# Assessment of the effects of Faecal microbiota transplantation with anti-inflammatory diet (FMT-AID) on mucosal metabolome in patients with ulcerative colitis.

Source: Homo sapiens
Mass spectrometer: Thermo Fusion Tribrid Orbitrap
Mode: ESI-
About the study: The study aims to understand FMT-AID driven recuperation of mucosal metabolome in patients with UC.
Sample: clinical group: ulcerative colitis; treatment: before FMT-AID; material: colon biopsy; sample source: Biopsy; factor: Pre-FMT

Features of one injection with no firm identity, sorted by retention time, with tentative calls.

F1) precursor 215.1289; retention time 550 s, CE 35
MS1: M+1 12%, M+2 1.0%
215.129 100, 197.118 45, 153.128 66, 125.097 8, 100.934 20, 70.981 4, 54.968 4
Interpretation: Likely formula C11H20O4 ([M-H]-, ion C11H19O4-). Class: Fatty Acyls.
Peak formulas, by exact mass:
  125.097 = C8H13O- (C3H6O3 lost)
  153.128 = C10H17O- (CH2O3 lost)
  197.118 = C11H17O3- (H2O lost)
  215.129 = C11H19O4- precursor
Chance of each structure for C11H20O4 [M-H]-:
  Undecanedioic acid, O=C(O)CCCCCCCCCC(=O)O 0.30
  not listed 0.70

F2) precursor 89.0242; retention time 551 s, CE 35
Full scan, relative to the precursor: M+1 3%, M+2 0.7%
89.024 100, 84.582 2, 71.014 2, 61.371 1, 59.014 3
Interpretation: Tentatively Glyceraldehyde, O=CC(O)CO or a related isomer (C3H6O3, [M-H]-).
Peak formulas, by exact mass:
  59.014 = C2H3O2- (CH2O lost)
  71.014 = C3H3O2- (H2O lost)
  89.024 = C3H5O3- precursor
Chance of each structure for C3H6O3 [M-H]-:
  Lactic acid, CC(O)C(=O)O 0.30
  Glyceraldehyde, O=CC(O)CO 0.23
  not listed 0.47

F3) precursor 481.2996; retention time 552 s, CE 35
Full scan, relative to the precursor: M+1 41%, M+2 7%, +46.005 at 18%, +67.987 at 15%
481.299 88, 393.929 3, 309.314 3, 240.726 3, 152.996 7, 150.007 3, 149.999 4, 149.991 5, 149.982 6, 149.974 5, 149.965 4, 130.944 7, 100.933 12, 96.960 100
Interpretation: Likely formula C27H46O5S ([M-H]-, ion C27H45O5S-). Class: Steroids and steroid derivatives. This scan alone may not settle the call.
Peak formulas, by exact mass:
  96.960 = HO4S-
  481.299 = C27H45O5S- precursor
Chance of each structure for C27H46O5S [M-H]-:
  larsucosterol, CC(CCCC(C)(C)O)C1CCC2C3CC=C4CC(OS(=O)(=O)O)CCC4(C)C3CCC12C 0.41
  CC(C)CCCC(C)C1CCC2C3CC4OC45CC(OS(=O)(=O)O)CCC5(C)C3CCC12C 0.07
  hydroxycholesterol 3-sulfate, CC(C)C(O)CCC(C)C1CCC2C3CC=C4CC(OS(=O)(=O)O)CCC4(C)C3CCC12C 0.04
  hydroxycholesterol 24-sulfate, CC(C)C(CCC(C)C1CCC2C3CC=C4CC(O)CCC4(C)C3CCC12C)OS(=O)(=O)O 0.04
  CC(C)CCCC(C)C1CCC2C3C(O)C=C4CC(OS(=O)(=O)O)CCC4(C)C3CCC12C 0.04
  not listed 0.40

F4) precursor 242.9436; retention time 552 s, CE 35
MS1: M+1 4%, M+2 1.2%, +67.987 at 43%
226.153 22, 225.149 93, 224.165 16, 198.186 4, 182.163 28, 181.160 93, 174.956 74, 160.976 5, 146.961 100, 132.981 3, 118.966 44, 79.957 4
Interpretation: Likely inorganic or metal-containing ion. This scan alone may not settle the call.

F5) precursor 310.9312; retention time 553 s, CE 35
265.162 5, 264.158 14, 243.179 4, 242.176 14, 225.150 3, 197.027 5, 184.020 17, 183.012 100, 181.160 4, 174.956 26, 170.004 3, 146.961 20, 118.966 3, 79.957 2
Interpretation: Likely inorganic or metal-containing ion. This scan alone may not settle the call. The spectrum may be mixed.

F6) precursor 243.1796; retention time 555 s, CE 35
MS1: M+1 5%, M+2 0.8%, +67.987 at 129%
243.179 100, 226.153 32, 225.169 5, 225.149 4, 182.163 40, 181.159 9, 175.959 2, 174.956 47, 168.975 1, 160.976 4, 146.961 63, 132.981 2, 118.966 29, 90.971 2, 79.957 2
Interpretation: Ion formula C13H24NO3-; adduct and structure open. What was isolated is the M+1 isotope of that ion.

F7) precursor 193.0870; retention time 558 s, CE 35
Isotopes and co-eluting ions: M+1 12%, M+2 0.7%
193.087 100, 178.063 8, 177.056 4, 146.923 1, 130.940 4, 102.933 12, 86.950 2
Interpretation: Ion formula probably C11H13O3-.

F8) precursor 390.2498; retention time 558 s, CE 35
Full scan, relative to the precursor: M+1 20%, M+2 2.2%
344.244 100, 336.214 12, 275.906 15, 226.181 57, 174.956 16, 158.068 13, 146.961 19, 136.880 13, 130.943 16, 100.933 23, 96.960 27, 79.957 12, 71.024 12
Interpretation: Ion formula probably C19H36NO7-.
Peak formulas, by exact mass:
  226.181 = C13H24NO2- (C6H12O5 lost)
  344.244 = C18H34NO5- (CH2O2 lost)

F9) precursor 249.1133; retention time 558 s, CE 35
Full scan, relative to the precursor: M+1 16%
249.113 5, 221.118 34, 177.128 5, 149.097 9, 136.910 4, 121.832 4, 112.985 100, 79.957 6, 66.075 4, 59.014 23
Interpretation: Ion formula C14H17O4-; adduct and structure open. Some main peaks are unassigned, so the spectrum may be mixed.

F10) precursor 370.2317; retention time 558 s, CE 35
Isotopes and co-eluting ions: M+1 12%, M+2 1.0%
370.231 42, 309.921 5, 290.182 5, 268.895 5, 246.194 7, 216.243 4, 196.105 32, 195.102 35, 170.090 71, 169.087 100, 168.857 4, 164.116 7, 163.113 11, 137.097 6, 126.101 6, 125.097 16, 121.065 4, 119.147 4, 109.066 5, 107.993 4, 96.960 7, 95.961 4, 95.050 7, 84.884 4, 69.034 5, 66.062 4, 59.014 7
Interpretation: Tentatively 6-keto-PGF1a, CCCCCC(O)C=CC1C(O)CC(O)C1CC(=O)CCCCC(=O)O or a related isomer (C20H34O6, [M-H]-). Class: Fatty Acyls. What was isolated is the M+1 isotope of that ion.

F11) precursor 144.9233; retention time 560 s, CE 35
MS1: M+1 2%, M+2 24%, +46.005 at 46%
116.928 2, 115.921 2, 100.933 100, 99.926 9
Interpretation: Likely inorganic or metal-containing ion.

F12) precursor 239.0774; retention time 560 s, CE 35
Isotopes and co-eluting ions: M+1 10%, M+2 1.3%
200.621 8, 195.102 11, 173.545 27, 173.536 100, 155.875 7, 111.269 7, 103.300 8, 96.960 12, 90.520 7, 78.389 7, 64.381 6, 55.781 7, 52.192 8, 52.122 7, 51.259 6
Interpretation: Ion formula C8H15O8-; adduct and structure open. This scan alone may not settle the call. Some main peaks are unassigned, so the spectrum may be mixed.

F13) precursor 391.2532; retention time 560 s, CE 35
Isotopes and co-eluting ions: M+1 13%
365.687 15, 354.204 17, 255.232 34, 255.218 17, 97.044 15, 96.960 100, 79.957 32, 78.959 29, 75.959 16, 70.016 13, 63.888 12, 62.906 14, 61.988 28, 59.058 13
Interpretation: Ion formula probably C19H36NO7-. What was isolated is the M+1 isotope of that ion.

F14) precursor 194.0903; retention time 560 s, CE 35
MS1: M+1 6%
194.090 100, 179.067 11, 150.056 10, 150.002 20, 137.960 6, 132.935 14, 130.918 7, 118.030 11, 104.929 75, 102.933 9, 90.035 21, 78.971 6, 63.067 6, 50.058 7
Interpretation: Ion formula probably C11H13O3-. What was isolated is the M+1 isotope of that ion.

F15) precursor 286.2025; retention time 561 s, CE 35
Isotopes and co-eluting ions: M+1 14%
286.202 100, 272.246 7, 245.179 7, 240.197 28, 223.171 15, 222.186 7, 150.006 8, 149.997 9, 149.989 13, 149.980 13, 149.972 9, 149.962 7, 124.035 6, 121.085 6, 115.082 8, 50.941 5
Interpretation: Ion formula probably C15H28NO4-.

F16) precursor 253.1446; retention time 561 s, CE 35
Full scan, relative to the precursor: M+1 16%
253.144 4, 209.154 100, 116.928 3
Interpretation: Ion formula C14H21O4-; adduct and structure open. This scan alone may not settle the call.
Peak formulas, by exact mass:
  209.154 = C13H21O2- (CO2 lost)
  253.144 = C14H21O4- precursor

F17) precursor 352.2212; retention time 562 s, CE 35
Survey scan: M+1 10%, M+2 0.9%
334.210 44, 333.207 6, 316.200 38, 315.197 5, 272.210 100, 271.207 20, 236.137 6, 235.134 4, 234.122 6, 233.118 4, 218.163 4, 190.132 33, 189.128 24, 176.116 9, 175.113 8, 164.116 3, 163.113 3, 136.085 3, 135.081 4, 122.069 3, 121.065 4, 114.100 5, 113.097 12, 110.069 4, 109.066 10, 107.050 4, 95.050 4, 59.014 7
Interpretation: Ion formula C20H31O5-; adduct and structure open. What was isolated is the M+1 isotope of that ion.

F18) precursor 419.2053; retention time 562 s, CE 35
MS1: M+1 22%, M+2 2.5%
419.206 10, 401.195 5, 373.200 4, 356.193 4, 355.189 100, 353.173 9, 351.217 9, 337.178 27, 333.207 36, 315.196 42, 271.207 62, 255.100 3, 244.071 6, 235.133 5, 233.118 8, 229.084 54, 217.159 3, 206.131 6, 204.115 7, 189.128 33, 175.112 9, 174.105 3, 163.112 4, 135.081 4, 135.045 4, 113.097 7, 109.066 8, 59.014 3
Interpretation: Tentatively Prostaglandin E2, CCCCCC(O)C=CC1C(O)CC(=O)C1CC=CCCCC(=O)O or a related isomer (C20H32O5, [M-H+HCOONa]-). This ion alone may not settle the call.
Peak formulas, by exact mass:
  109.066 = C7H9O-
  113.097 = C7H13O-
  135.081 = C9H11O-
  175.112 = C12H15O-
  189.128 = C13H17O-
  229.084 = C12H14NaO3- (C9H18O4 lost)
  233.118 = C14H17O3- (C7H15NaO4 lost)
  235.133 = C14H19O3- (C7H13NaO4 lost)
  271.207 = C19H27O- (C2H5NaO6 lost)
  315.196 = C20H27O3- (CH5NaO4 lost)
  333.207 = C20H29O4- (CH3NaO3 lost)
  351.217 = C20H31O5- (CHNaO2 lost)
  355.189 = C20H28NaO4- (CH2O2 + H2O lost)
  419.206 = C21H32NaO7- precursor

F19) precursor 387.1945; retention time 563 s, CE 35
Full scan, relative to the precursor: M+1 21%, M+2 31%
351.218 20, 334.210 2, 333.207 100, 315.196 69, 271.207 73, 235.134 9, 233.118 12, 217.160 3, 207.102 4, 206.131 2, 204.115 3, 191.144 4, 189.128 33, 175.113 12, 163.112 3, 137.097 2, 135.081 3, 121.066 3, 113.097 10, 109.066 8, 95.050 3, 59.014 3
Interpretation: Likely Prostaglandin E2, CCCCCC(O)C=CC1C(O)CC(=O)C1CC=CCCCC(=O)O or a close isomer (C20H32O5, [M+Cl]-). Class: Fatty Acyls.
Peak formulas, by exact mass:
  109.066 = C7H9O-
  113.097 = C7H13O-
  175.113 = C12H15O-
  189.128 = C13H17O- (C7H15ClO4 lost)
  207.102 = C12H15O3- (C8H17ClO2 lost)
  235.134 = C14H19O3- (C6H13ClO2 lost)
  271.207 = C19H27O- (CH5ClO4 lost)
  315.196 = C20H27O3- (H5ClO2 lost)
  333.207 = C20H29O4- (H3ClO lost)
  351.218 = C20H31O5- (HCl lost)
Chance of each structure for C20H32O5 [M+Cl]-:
  Prostaglandin E2, CCCCCC(O)C=CC1C(O)CC(=O)C1CC=CCCCC(=O)O 0.45
  Prostaglandin H2, CCCCCC(O)C=CC1C2CC(OO2)C1CC=CCCCC(=O)O 0.05
  not listed 0.50
